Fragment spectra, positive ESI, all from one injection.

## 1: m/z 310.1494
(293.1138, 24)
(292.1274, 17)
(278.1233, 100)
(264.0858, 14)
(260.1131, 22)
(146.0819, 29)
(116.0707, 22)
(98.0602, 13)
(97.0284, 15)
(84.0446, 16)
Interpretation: Tentative composition C12H24NO8+. (p = 0.72). RT 0.9 min.
Annotated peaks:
278.1233 C11H20NO7+ loss of CH4O
260.1131 C11H18NO6+ loss of CH6O2
146.0819 C6H12NO3+
116.0707 C5H10NO2+
98.0602 C5H8NO+
97.0284 C5H5O2+
84.0446 C4H6NO+

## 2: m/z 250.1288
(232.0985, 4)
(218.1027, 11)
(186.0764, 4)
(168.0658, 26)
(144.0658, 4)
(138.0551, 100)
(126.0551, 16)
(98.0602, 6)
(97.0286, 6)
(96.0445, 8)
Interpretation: Tentatively COC1OC(CO)C(OC)C(O)C1NC(C)=O or a related isomer (C10H19NO6, [M+H]+). (p = 0.50). RT 0.9 min.
Annotated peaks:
218.1027 C9H16NO5+ loss of CH4O
186.0764 C8H12NO4+ loss of C2H8O2
168.0658 C8H10NO3+ loss of C2H10O3
138.0551 C7H8NO2+
126.0551 C6H8NO2+
98.0602 C5H8NO+
97.0286 C5H5O2+
96.0445 C5H6NO+

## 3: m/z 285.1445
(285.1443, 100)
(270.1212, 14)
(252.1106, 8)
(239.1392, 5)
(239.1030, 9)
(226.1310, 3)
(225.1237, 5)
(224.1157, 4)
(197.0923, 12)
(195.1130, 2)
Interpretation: [M+H]+ of C13H20N2O5, probably Palythene, CC=CNC1=C(OC)C(=NCC(=O)O)CC(O)(CO)C1. (p = 0.76). RT 0.9 min.
Annotated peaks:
285.1443 precursor
270.1212 C12H18N2O5+•
252.1106 C12H16N2O4+•
239.1392 C12H19N2O3+ loss of CH2O2
239.1030 C11H15N2O4+ loss of C2H6O
226.1310 C11H18N2O3+•
225.1237 C11H17N2O3+ loss of C2H4O2
224.1157 C11H16N2O3+•
197.0923 C9H13N2O3+ loss of C4H8O2
195.1130 C10H15N2O2+ loss of C3H6O3
Possible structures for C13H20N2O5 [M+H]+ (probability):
0.76 Palythene, CC=CNC1=C(OC)C(=NCC(=O)O)CC(O)(CO)C1
0.24 other

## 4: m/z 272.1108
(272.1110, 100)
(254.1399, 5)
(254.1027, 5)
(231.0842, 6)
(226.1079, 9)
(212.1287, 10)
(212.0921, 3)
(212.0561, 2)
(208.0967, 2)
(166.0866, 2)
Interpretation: Tentative composition C10H19NNaO6+. This ion alone may not settle the call. RT 0.9 min.

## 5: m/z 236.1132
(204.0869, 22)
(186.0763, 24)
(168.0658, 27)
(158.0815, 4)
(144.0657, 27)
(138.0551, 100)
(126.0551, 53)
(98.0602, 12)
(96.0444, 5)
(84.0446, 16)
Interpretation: [M+H]+ of C9H17NO6; probably Methyl 2-acetamido-2-deoxy-glucopyranoside, COC1OC(CO)C(O)C(O)C1NC(C)=O or a near isomer. Class: Organooxygen compounds. (p = 0.77). RT 0.9 min.
Annotated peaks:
204.0869 C8H14NO5+ loss of CH4O
186.0763 C8H12NO4+ loss of CH6O2
168.0658 C8H10NO3+ loss of CH8O3
158.0815 C7H12NO3+ loss of C2H6O3
144.0657 C6H10NO3+ loss of C3H8O3
138.0551 C7H8NO2+ loss of C2H10O4
126.0551 C6H8NO2+
98.0602 C5H8NO+
96.0444 C5H6NO+
84.0446 C4H6NO+

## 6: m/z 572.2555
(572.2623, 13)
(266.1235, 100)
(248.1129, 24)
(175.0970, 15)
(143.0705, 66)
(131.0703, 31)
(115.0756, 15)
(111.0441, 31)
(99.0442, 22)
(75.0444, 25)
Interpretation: Tentative composition C23H42NO15+. (p = 0.67). RT 1.0 min.
Annotated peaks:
572.2623 precursor
266.1235 C10H20NO7+
248.1129 C10H18NO6+
175.0970 C8H15O4+
143.0705 C7H11O3+
131.0703 C6H11O3+
115.0756 C6H11O2+
111.0441 C6H7O2+
99.0442 C5H7O2+
75.0444 C3H7O2+

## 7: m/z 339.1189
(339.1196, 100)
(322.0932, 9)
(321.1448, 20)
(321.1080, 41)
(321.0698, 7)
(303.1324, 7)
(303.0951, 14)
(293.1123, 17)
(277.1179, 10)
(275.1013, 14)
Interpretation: Ion C15H19N2O7+, likely [M+H]+ of C15H18N2O7; structure open. (p = 0.86). RT 1.0 min.
Annotated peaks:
339.1196 precursor
322.0932 C15H16NO7+ loss of NH3
321.1080 C15H17N2O6+ loss of H2O
277.1179 C14H17N2O4+ loss of CH2O3
275.1013 C11H17NO7+•

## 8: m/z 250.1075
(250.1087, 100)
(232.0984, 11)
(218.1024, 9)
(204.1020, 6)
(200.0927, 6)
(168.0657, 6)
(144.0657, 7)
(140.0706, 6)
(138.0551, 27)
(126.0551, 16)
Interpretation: Ion C13H16NO4+, likely [M+H]+ of C13H15NO4; structure open. (p = 0.75). RT 1.0 min.
Annotated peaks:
250.1087 precursor
204.1020 C12H14NO2+ loss of CH2O2
200.0927 C9H14NO4+ loss of C4H2
168.0657 C8H10NO3+ loss of C5H6O
144.0657 C6H10NO3+
140.0706 C7H10NO2+
138.0551 C7H8NO2+
126.0551 C6H8NO2+

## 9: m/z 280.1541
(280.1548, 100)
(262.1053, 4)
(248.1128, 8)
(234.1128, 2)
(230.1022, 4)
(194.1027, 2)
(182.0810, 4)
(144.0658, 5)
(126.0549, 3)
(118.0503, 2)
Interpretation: Tentative composition C15H22NO4+. This scan alone may not settle the call. (p = 0.78). RT 1.0 min.
Annotated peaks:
280.1548 precursor
234.1128 C13H16NO3+ loss of C2H6O
182.0810 C9H12NO3+ loss of C6H10O
144.0658 C6H10NO3+
126.0549 C6H8NO2+
118.0503 C4H8NO3+

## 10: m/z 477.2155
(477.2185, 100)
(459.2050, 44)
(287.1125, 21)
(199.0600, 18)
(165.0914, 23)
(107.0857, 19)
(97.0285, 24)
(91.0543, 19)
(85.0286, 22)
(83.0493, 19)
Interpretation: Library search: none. No formula scored well. Losses from the precursor: H2O to 459.2050. Small ions: 107.0857 C8H11+, 97.0285 C5H5O2+, 91.0543 C7H7+, 85.0286 C4H5O2+, 83.0493 C5H7O+. Commonly read as 91.0543 (benzyl or tropylium), though other structures fit. RT 1.0 min.

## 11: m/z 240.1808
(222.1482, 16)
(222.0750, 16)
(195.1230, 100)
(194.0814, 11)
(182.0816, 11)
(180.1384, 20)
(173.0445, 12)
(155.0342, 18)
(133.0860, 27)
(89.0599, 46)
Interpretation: Ion C10H26NO5+, likely [M+NH4]+ of C10H22O5; structure open. This scan alone may not settle the call. (p = 0.85). RT 1.1 min.
Annotated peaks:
195.1230 C8H19O5+ loss of C2H7N
89.0599 C4H9O2+

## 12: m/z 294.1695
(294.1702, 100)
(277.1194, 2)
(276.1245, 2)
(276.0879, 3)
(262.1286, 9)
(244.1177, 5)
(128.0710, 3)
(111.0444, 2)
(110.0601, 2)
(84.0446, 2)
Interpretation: Tentative composition C16H24NO4+. RT 1.1 min.

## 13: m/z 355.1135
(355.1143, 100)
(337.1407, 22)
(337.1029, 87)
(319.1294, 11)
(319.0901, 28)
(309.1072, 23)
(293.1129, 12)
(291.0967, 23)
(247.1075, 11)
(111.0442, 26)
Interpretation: Ion C15H19N2O8+, likely [M+H]+ of C15H18N2O8; structure open. (p = 0.84). RT 1.1 min.
Annotated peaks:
355.1143 precursor
337.1029 C15H17N2O7+ loss of H2O
309.1072 C14H17N2O6+ loss of CH2O2
293.1129 C14H17N2O5+ loss of CH2O3
291.0967 C14H15N2O5+ loss of CH2O2 + H2O
247.1075 C13H15N2O3+
111.0442 C6H7O2+

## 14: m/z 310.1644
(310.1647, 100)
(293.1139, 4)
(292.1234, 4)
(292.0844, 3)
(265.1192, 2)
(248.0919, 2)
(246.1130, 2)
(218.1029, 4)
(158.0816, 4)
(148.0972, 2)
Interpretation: Tentative composition C16H24NO5+. This ion alone may not settle the call. (p = 0.60). RT 1.1 min.
Annotated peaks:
310.1647 precursor
248.0919 C13H14NO4+ loss of C3H10O
246.1130 C14H16NO3+ loss of C2H8O2
218.1029 C9H16NO5+ loss of C7H8
158.0816 C7H12NO3+
148.0972 C6H14NO3+

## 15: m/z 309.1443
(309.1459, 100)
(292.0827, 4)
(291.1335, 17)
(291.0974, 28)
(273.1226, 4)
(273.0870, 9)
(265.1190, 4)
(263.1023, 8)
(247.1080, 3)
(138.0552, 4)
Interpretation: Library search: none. No formula scored well. Losses from the precursor: H2O to 291.1335, 2 H2O to 273.1226, C2H6O to 263.1023. Small ions: 138.0552 C7H8NO2+. RT 1.1 min.

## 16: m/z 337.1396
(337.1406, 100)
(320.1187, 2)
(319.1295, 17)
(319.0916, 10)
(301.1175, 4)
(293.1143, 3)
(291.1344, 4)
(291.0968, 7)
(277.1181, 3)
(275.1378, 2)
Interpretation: Tentative composition C16H21N2O6+. (p = 0.73). RT 1.1 min.
Annotated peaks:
337.1406 precursor
319.1295 C16H19N2O5+ loss of H2O
301.1175 C16H17N2O4+ loss of 2 H2O
293.1143 C14H17N2O5+ loss of C2H4O
291.1344 C15H19N2O4+ loss of CH2O2
291.0968 C14H15N2O5+ loss of C2H6O
277.1181 C14H17N2O4+ loss of C2H4O2

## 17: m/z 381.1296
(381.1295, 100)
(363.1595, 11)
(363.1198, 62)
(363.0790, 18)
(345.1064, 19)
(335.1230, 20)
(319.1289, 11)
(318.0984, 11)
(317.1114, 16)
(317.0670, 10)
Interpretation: Reads as metal adduct ion. (p = 0.64). RT 1.1 min.

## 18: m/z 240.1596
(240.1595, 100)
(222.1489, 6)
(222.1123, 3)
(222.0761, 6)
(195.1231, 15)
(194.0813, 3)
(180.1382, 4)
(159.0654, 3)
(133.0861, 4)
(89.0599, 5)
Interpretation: Tentative composition C13H22NO3+. This scan alone may not settle the call. (p = 0.86). RT 1.2 min.
Annotated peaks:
240.1595 precursor
222.1489 C13H20NO2+ loss of H2O
180.1382 C11H18NO+ loss of C2H4O2

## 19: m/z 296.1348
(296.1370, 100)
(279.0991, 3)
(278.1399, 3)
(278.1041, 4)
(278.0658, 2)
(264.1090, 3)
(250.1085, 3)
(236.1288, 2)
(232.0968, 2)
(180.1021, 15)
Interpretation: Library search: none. No formula scored well. Losses from the precursor: CH4O to 264.1090. RT 1.2 min.

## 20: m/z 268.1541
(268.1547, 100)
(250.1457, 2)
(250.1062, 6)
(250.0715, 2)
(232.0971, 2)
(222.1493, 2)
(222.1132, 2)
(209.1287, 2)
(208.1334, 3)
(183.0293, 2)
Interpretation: Composition C14H22NO4+; not identified further. RT 1.2 min.

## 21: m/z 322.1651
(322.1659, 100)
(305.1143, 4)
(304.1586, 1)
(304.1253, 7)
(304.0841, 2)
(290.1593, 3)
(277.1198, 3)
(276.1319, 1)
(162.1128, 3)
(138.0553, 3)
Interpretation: Tentative composition C17H24NO5+. The call may need more than this one scan. RT 1.2 min.

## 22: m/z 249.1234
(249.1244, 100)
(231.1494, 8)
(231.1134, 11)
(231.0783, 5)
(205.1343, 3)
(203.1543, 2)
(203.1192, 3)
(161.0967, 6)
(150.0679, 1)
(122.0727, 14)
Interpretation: Tentative composition C13H17N2O3+. (p = 0.85). RT 1.2 min.
Annotated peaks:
249.1244 precursor
231.1134 C13H15N2O2+ loss of H2O
205.1343 C12H17N2O+ loss of CO2
203.1192 C12H15N2O+ loss of CH2O2
161.0967 C11H13O+ loss of C2H4N2O2
122.0727 C8H10O+•

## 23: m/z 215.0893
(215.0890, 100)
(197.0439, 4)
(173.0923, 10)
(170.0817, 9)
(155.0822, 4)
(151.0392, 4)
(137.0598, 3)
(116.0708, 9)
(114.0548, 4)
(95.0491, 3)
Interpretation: Ion C8H16NaO5+, likely [M+Na]+ of C8H16O5; structure open. RT 1.2 min.

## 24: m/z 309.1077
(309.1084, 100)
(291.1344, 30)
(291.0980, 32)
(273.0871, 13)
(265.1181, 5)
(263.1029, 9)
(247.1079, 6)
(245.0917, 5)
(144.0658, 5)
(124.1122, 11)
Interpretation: Ion C14H17N2O6+, likely [M+H]+ of C14H16N2O6; structure open. (p = 0.85). RT 1.2 min.
Annotated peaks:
309.1084 precursor
291.0980 C14H15N2O5+ loss of H2O
273.0871 C14H13N2O4+ loss of 2 H2O
265.1181 C13H17N2O4+ loss of CO2
263.1029 C13H15N2O4+ loss of CH2O2
247.1079 C13H15N2O3+ loss of CH2O3
245.0917 C13H13N2O3+ loss of CH2O2 + H2O
144.0658 C6H10NO3+
124.1122 C8H14N+

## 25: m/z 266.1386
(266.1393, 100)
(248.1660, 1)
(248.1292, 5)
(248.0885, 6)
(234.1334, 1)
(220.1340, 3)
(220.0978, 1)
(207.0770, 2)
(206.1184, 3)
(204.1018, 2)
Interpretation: Composition C14H20NO4+; not identified further. (p = 0.99). RT 1.2 min.
Annotated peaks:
266.1393 precursor
248.1292 C14H18NO3+ loss of H2O
220.1340 C13H18NO2+ loss of CH2O2
220.0978 C12H14NO3+ loss of C2H6O
206.1184 C12H16NO2+ loss of C2H4O2
204.1018 C12H14NO2+ loss of C2H6O2

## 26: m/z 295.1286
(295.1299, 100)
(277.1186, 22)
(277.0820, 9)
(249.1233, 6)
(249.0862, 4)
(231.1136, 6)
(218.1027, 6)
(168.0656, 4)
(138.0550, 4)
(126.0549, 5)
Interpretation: Composition C14H19N2O5+; not identified further. This scan alone may not settle the call. (p = 0.94). RT 1.3 min.
Annotated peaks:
295.1299 precursor
277.1186 C14H17N2O4+ loss of H2O
249.1233 C13H17N2O3+ loss of CH2O2
231.1136 C13H15N2O2+ loss of CH2O2 + H2O
218.1027 C9H16NO5+ loss of C5H3N
168.0656 C8H10NO3+
138.0550 C7H8NO2+
126.0549 C6H8NO2+

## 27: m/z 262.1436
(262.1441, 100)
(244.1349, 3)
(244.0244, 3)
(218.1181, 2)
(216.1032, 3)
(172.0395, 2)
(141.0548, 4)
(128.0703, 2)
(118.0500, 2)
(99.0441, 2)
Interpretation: Ion C15H20NO3+, likely [M+H]+ of C15H19NO3; structure open. (p = 0.74). RT 1.3 min.
Annotated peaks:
262.1441 precursor
218.1181 C13H16NO2+ loss of C2H4O
216.1032 C13H14NO2+ loss of C2H6O
141.0548 C7H9O3+
128.0703 C6H10NO2+
118.0500 C4H8NO3+
99.0441 C5H7O2+

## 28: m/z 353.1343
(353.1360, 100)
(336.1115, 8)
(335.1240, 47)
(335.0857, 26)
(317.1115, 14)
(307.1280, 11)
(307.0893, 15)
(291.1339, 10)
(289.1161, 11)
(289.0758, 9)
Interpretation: Tentative composition C16H21N2O7+. (p = 0.85). RT 1.3 min.
Annotated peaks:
353.1360 precursor
335.1240 C16H19N2O6+ loss of H2O
307.1280 C15H19N2O5+ loss of CH2O2
291.1339 C15H19N2O4+ loss of CH2O3
289.1161 C12H19NO7+•

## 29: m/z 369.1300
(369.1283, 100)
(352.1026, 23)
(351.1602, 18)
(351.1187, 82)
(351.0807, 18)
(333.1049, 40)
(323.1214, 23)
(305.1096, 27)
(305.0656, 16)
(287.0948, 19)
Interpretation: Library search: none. No formula scored well. Losses from the precursor: H2O to 351.1187. RT 1.5 min.

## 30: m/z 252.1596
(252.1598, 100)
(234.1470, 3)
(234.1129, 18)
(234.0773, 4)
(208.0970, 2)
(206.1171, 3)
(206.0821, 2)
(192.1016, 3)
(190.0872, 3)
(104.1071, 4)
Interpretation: Tentative composition C14H22NO3+. This scan alone may not settle the call. RT 1.5 min.

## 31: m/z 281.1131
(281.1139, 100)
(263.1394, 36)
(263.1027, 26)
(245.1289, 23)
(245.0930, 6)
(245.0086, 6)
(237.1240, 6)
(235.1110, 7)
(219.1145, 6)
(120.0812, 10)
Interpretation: Composition C13H17N2O5+; not identified further. This scan alone may not settle the call. RT 1.5 min.

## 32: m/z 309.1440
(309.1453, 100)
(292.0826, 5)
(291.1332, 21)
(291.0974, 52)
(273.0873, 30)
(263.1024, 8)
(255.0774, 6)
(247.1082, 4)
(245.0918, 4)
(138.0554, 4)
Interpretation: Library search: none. No formula scored well. Losses from the precursor: H2O to 291.1332, C2H6O to 263.1024. Small ions: 138.0554 C7H8NO2+. RT 1.5 min.

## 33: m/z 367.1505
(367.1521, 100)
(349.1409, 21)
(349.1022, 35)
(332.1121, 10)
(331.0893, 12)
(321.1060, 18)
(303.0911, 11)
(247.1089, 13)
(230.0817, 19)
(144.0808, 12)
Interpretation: Ion C17H23N2O7+, likely [M+H]+ of C17H22N2O7; structure open. (p = 0.94). RT 1.6 min.
Annotated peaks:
367.1521 precursor
349.1409 C17H21N2O6+ loss of H2O
332.1121 C17H18NO6+ loss of H2O + NH3
247.1089 C13H15N2O3+
230.0817 C13H12NO3+
144.0808 C10H10N+

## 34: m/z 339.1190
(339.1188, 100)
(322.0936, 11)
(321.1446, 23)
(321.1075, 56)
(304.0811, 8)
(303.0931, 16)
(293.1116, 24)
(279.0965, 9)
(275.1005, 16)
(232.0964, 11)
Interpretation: Ion C15H19N2O7+, likely [M+H]+ of C15H18N2O7; structure open. (p = 0.87). RT 1.6 min.
Annotated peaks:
339.1188 precursor
322.0936 C15H16NO7+ loss of NH3
321.1075 C15H17N2O6+ loss of H2O
304.0811 C15H14NO6+ loss of H2O + NH3
275.1005 C11H17NO7+•
232.0964 C13H14NO3+

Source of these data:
Source given for the study: environmental samples
Acquired on: Q-Exactive
Preparation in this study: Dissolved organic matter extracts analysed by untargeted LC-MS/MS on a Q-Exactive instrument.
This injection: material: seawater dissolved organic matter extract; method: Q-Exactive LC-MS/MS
Data set: DOM Scripps Pier - 02162016
Tags: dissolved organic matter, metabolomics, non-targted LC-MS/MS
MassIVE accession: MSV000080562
